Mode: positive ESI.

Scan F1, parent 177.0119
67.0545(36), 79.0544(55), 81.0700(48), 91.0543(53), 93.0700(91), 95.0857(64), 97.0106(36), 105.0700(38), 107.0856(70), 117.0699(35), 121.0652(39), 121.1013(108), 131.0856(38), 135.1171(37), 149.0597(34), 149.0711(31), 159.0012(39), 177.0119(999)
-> Ion formula probably C8H5N2OS+. Possibly formed in the source. Elutes at 0.2 min.

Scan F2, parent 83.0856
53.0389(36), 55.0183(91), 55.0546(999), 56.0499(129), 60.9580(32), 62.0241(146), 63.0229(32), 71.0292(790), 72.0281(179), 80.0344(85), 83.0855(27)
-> The ion is C6H11+. Elutes at 0.2 min.

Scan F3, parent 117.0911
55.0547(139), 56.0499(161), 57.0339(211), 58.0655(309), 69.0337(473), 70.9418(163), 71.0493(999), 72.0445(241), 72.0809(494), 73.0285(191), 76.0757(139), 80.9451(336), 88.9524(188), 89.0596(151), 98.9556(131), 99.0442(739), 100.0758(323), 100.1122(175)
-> Likely formula C6H12O2 ([M+H]+, ion C6H13O2+). Elutes at 0.2 min.

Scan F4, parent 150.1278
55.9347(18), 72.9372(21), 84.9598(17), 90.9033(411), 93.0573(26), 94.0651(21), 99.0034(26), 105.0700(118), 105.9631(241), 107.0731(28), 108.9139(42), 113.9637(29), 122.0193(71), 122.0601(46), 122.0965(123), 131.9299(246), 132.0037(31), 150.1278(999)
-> The ion is C10H16N+. Elutes at 0.3 min.

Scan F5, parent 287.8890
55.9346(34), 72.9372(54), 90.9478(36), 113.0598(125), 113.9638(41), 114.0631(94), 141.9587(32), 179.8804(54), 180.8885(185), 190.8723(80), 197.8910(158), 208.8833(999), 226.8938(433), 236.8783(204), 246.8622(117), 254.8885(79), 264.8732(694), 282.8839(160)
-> Likely inorganic or metal-containing ion. Confidence 0.80. Elutes at 0.3 min.

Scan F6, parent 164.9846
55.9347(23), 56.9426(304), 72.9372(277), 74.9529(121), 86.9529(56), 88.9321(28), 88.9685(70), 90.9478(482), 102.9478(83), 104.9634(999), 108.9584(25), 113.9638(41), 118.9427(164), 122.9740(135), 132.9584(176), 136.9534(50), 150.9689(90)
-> Likely inorganic or metal-containing ion. Confidence 0.80. Elutes at 0.3 min.

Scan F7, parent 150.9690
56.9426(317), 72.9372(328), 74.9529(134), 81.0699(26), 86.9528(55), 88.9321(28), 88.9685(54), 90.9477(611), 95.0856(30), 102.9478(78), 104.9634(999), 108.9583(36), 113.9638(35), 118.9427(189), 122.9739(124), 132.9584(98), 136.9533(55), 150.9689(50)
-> Likely inorganic or metal-containing ion. Confidence 0.80. Elutes at 0.3 min.

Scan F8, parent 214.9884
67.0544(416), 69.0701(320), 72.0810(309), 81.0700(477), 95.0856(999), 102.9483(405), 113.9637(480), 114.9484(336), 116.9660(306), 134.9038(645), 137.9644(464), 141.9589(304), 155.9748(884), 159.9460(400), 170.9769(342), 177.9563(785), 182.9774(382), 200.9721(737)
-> Likely inorganic or metal-containing ion. Confidence 0.80. Elutes at 0.3 min.

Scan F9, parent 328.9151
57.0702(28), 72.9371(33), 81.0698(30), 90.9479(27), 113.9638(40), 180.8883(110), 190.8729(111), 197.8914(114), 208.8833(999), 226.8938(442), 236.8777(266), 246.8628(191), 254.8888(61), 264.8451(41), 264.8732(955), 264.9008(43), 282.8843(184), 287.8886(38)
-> Likely inorganic or metal-containing ion. Confidence 0.80. Elutes at 0.3 min.

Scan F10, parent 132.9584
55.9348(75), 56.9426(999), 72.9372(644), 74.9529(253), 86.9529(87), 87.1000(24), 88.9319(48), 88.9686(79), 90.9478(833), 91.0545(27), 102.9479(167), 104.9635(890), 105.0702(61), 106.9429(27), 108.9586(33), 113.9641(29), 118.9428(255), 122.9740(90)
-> Likely inorganic or metal-containing ion. Confidence 0.80. Elutes at 0.3 min.

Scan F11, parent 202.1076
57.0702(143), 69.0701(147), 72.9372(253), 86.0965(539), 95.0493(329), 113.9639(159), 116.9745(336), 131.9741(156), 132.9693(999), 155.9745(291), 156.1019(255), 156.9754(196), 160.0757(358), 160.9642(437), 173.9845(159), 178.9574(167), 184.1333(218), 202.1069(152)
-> Ion formula probably C9H16NO4+. Some main peaks are unassigned, so the spectrum may be mixed. Elutes at 0.4 min.

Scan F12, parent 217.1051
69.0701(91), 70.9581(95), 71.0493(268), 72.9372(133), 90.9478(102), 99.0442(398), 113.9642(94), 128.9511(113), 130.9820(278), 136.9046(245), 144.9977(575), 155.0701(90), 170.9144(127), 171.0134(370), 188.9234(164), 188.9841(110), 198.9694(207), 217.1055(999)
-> Small ions: 155.0701 C8H11O3+. Elutes at 0.4 min.

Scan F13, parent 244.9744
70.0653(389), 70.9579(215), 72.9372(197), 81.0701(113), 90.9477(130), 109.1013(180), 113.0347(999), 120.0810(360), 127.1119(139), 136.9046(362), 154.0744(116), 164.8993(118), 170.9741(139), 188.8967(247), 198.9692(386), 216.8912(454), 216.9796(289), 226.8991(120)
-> Losses from the precursor: CO to 216.9796, CH2O2 to 198.9692, C2H2O3 to 170.9741. Elutes at 0.4 min.

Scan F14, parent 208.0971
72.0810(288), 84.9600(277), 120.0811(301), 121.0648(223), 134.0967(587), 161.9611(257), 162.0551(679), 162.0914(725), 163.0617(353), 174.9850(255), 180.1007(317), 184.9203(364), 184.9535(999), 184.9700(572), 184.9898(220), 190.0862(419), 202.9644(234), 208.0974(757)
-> Likely formula C11H13NO3 ([M+H]+, ion C11H14NO3+). Elutes at 0.4 min.

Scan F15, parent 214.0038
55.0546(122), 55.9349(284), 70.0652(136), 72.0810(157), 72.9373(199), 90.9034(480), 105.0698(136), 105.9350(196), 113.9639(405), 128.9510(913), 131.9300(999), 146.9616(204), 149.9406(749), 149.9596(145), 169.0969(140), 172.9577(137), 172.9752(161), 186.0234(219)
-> Likely inorganic or metal-containing ion. Confidence 0.80. Elutes at 0.4 min.

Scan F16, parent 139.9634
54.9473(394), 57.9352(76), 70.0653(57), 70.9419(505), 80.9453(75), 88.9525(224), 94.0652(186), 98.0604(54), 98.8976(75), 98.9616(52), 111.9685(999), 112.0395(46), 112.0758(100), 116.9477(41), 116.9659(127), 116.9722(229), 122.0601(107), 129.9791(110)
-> Likely inorganic or metal-containing ion. Confidence 0.80. Elutes at 0.4 min.

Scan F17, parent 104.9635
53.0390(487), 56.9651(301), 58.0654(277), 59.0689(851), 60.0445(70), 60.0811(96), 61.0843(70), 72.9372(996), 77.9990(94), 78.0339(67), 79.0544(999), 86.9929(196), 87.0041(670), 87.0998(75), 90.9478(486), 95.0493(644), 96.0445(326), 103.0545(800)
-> Likely iron adduct ion: FeCH5O2+. Confidence 0.97. Elutes at 0.5 min.

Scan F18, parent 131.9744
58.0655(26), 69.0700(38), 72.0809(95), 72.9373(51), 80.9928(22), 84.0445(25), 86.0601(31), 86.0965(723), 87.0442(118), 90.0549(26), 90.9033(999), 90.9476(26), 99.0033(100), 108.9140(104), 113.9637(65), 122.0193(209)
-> Unassigned. Elutes at 0.5 min.

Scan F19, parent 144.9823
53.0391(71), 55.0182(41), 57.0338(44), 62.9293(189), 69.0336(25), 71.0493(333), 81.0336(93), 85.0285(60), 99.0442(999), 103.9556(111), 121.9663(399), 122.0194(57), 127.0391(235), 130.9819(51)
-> Unassigned. Elutes at 0.5 min.

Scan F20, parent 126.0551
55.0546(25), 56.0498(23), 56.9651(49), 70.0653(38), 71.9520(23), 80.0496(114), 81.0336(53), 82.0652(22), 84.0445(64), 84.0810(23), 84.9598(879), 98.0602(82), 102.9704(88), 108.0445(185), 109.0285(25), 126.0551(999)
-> The ion is C6H8NO2+. Elutes at 0.5 min.

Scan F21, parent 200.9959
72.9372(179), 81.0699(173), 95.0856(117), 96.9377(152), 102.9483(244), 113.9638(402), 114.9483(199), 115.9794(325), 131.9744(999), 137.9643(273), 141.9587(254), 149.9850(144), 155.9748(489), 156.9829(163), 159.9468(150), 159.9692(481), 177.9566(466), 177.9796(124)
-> Likely inorganic or metal-containing ion. Confidence 0.80. Elutes at 0.5 min.

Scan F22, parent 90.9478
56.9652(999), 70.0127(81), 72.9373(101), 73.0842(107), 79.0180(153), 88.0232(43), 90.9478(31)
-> Losses from the precursor: H2O to 72.9373. Elutes at 0.5 min.

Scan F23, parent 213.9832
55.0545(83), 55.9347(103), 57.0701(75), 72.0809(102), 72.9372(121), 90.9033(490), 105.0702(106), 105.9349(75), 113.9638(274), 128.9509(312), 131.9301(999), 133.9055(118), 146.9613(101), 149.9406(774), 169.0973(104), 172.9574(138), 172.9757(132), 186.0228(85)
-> Likely inorganic or metal-containing ion. Confidence 0.80. Elutes at 0.5 min.

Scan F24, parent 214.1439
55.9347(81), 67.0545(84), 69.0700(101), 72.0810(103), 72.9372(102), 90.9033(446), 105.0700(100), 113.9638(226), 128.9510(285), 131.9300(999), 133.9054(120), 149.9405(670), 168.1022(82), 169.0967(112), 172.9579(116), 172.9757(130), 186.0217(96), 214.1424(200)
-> Ion formula probably C11H20NO3+. Some main peaks are unassigned, so the spectrum may be mixed. Elutes at 0.5 min.

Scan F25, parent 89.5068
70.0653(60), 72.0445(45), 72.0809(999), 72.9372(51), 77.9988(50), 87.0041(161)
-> Not annotated. Elutes at 0.5 min.

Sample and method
Mass spectrometer: Q Exactive
This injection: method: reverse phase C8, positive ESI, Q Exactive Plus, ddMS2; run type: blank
Title: Mice GIMap Large-Intestine Positive
